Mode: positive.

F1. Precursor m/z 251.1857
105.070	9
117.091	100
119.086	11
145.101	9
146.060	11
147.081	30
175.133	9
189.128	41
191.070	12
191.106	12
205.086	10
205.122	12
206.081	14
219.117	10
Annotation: By mass alone: 117.091 C6H13O2+. Formula: undetermined. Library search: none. Retention time: 4.6 min.

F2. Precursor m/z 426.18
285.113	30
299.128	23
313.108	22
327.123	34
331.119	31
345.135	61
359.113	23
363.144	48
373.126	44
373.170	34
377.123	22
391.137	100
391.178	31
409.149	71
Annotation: Formula: undetermined. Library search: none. Retention time: 4.8 min.

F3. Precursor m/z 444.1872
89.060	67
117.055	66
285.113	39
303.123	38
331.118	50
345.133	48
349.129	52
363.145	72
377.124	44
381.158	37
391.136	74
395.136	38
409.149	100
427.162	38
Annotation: By mass alone: 117.055 C5H9O3+, 89.060 C4H9O2+. Possible markers: 89.060 (polyethylene glycol unit). Formula: undetermined. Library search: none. Retention time: 4.9 min.

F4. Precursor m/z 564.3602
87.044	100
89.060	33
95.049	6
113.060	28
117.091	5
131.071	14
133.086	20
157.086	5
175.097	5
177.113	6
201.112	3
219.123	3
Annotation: By mass alone: 157.086 C8H13O3+, 133.086 C6H13O3+, 131.071 C6H11O3+, 113.060 C6H9O2+, 95.049 C6H7O+, 89.060 C4H9O2+, 87.044 C4H7O2+. Possible markers: 133.086 (polyethylene glycol unit), 89.060 (polyethylene glycol unit). Formula: undetermined. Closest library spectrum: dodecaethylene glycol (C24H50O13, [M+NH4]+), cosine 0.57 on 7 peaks; too weak to name it. Retention time: 5.1 min.

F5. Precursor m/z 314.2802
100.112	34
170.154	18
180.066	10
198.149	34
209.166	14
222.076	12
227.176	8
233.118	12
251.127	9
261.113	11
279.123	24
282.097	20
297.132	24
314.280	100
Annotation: By mass alone: 170.154 C10H20NO+, 100.112 C6H14N+. Formula: undetermined. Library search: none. Retention time: 4.6 min.

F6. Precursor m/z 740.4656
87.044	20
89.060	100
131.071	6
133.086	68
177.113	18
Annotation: By mass alone: 133.086 C6H13O3+, 131.071 C6H11O3+, 89.060 C4H9O2+, 87.044 C4H7O2+. Possible markers: 133.086 (polyethylene glycol unit), 89.060 (polyethylene glycol unit). Formula: undetermined. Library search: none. Retention time: 5.0 min.

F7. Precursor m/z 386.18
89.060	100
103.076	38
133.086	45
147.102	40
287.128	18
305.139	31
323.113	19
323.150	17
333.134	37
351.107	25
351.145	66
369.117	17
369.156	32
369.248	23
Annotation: By mass alone: 147.102 C7H15O3+, 133.086 C6H13O3+, 103.076 C5H11O2+, 89.060 C4H9O2+. Possible markers: 133.086 (polyethylene glycol unit), 89.060 (polyethylene glycol unit). Formula: undetermined. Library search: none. Retention time: 4.7 min.

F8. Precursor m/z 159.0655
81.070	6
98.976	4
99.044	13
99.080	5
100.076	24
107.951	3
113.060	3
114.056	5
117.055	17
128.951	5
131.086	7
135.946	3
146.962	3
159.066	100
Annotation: By mass alone: 117.055 C5H9O3+, 114.056 C5H8NO2+, 113.060 C6H9O2+, 99.080 C6H11O+, 99.044 C5H7O2+, 81.070 C6H9+. Formula: undetermined. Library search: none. Retention time: 5.0 min.

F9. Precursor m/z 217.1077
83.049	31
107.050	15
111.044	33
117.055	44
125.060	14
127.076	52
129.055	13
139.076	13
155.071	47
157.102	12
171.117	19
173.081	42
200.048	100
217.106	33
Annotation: By mass alone: 173.081 C8H13O4+, 155.071 C8H11O3+, 139.076 C8H11O2+, 129.055 C6H9O3+, 127.076 C7H11O2+, 125.060 C7H9O2+, 117.055 C5H9O3+, 111.044 C6H7O2+, 83.049 C5H7O+. Formula: undetermined. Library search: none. Retention time: 4.8 min.

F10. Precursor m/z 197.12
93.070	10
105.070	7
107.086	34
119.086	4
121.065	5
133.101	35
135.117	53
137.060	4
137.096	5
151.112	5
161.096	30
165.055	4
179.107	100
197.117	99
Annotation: Formula: undetermined. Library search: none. Retention time: 4.9 min.

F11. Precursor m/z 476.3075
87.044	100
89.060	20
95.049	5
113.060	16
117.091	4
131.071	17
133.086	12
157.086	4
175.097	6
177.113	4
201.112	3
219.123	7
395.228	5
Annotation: By mass alone: 133.086 C6H13O3+, 131.071 C6H11O3+, 113.060 C6H9O2+, 89.060 C4H9O2+, 87.044 C4H7O2+. Possible markers: 89.060 (polyethylene glycol unit). Formula: undetermined. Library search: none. Retention time: 4.7 min.

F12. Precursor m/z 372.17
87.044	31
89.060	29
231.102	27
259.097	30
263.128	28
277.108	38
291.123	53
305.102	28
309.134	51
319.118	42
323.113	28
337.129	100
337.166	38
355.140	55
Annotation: Likely calcium adduct ion: CaC16H30NO6+. Estimated probability 0.80. Retention time: 4.9 min.

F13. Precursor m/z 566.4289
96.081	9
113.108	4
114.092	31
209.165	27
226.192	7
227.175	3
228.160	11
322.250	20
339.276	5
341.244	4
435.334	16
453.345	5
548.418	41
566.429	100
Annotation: By mass alone: 114.092 C6H12NO+, 113.108 C6H13N2+, 96.081 C6H10N+. Formula: undetermined. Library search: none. Retention time: 4.8 min.

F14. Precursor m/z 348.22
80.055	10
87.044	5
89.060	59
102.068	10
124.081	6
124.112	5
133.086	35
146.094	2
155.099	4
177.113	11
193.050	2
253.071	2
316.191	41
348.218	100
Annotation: By mass alone: 133.086 C6H13O3+, 124.112 C8H14N+, 89.060 C4H9O2+, 87.044 C4H7O2+. Possible markers: 133.086 (polyethylene glycol unit), 89.060 (polyethylene glycol unit). Formula: undetermined. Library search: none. Retention time: 4.9 min.

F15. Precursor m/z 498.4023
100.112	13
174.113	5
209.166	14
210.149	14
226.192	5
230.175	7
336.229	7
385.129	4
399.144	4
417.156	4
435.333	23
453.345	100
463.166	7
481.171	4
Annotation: By mass alone: 174.113 C8H16NO3+, 100.112 C6H14N+. Formula: undetermined. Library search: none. Retention time: 4.7 min.

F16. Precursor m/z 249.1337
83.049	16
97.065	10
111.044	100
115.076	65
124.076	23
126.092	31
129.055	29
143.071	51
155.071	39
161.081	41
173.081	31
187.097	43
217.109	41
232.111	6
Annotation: By mass alone: 173.081 C8H13O4+, 161.081 C7H13O4+, 143.071 C7H11O3+, 129.055 C6H9O3+, 126.092 C7H12NO+, 124.076 C7H10NO+, 115.076 C6H11O2+, 97.065 C6H9O+, 83.049 C5H7O+. Formula: undetermined. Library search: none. Retention time: 4.8 min.

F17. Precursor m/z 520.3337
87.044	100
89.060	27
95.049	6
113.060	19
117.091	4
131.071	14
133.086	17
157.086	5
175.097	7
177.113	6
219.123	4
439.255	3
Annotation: By mass alone: 157.086 C8H13O3+, 133.086 C6H13O3+, 131.071 C6H11O3+, 113.060 C6H9O2+, 95.049 C6H7O+, 89.060 C4H9O2+, 87.044 C4H7O2+. Possible markers: 133.086 (polyethylene glycol unit), 89.060 (polyethylene glycol unit). Formula: undetermined. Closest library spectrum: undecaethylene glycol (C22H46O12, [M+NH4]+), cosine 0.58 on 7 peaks; too weak to name it. Retention time: 4.9 min.

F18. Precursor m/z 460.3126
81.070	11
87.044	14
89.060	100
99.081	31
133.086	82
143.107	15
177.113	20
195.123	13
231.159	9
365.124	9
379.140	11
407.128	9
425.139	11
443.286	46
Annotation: By mass alone: 143.107 C8H15O2+, 133.086 C6H13O3+, 99.081 C6H11O+, 89.060 C4H9O2+, 87.044 C4H7O2+, 81.070 C6H9+. Possible markers: 133.086 (polyethylene glycol unit), 89.060 (polyethylene glycol unit). Formula: undetermined. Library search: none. Retention time: 4.9 min.

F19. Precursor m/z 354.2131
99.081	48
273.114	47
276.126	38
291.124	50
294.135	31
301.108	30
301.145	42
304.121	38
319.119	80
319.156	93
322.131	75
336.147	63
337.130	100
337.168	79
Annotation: By mass alone: 99.081 C6H11O+. Formula: undetermined. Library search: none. Retention time: 4.9 min.

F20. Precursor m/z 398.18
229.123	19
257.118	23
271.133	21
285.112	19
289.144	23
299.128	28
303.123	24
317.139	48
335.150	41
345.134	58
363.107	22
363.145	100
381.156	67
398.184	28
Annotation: Formula: undetermined. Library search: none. Retention time: 5.0 min.

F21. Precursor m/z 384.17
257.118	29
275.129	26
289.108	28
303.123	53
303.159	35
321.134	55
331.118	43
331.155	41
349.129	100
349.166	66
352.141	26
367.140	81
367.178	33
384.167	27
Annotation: Likely metal adduct ion. Estimated probability 0.78. Retention time: 5.0 min.

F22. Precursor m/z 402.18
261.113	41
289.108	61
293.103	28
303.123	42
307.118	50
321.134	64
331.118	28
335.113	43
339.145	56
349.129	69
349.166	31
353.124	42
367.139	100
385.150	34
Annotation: Likely calcium adduct ion: CaC17H32NO7+. Estimated probability 0.85. Retention time: 4.9 min.

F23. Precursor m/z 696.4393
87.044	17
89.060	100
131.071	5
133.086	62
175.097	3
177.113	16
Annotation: By mass alone: 133.086 C6H13O3+, 131.071 C6H11O3+, 89.060 C4H9O2+, 87.044 C4H7O2+. Possible markers: 133.086 (polyethylene glycol unit), 89.060 (polyethylene glycol unit). Formula: undetermined. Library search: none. Retention time: 4.9 min.

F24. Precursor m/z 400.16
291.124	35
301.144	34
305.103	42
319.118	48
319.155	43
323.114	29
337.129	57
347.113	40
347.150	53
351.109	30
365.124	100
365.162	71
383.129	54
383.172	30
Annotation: Formula: undetermined. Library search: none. Retention time: 4.7 min.

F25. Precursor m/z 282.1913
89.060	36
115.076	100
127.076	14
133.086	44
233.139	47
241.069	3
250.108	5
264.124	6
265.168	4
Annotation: By mass alone: 133.086 C6H13O3+, 89.060 C4H9O2+. Possible markers: 133.086 (polyethylene glycol unit), 89.060 (polyethylene glycol unit). Formula: undetermined. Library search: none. Retention time: 5.0 min.

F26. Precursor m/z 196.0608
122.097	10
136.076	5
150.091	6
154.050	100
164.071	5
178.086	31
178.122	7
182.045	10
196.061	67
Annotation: By mass alone: 154.050 C7H8NO3+, 136.076 C8H10NO+. Formula: undetermined. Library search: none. Retention time: 4.6 min.

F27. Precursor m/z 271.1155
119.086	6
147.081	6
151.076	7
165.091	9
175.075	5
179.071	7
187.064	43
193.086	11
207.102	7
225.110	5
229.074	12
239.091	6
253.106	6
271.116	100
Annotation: By mass alone: 119.086 C9H11+. Formula: undetermined. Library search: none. Retention time: 4.8 min.

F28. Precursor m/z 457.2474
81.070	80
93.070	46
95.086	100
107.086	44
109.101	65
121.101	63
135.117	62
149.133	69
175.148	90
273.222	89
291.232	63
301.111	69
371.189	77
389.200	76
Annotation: By mass alone: 149.133 C11H17+, 135.117 C10H15+, 121.101 C9H13+, 109.101 C8H13+, 107.086 C8H11+, 95.086 C7H11+, 93.070 C7H9+, 81.070 C6H9+. Formula: undetermined. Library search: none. Retention time: 5.0 min.

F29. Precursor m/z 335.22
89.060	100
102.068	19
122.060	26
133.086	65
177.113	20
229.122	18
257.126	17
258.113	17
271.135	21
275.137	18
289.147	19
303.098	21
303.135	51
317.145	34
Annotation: By mass alone: 133.086 C6H13O3+, 122.060 C7H8NO+, 89.060 C4H9O2+. Possible markers: 133.086 (polyethylene glycol unit), 89.060 (polyethylene glycol unit). Formula: undetermined. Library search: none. Retention time: 4.7 min.

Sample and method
Source given for the study: environmental samples
Acquired on: Q Exactive
Preparation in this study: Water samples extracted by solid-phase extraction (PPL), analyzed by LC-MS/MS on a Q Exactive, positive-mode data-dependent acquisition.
Setting: coral reef, Moorea
Material: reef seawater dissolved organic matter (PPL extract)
Extract: solid-phase extraction (PPL)
Data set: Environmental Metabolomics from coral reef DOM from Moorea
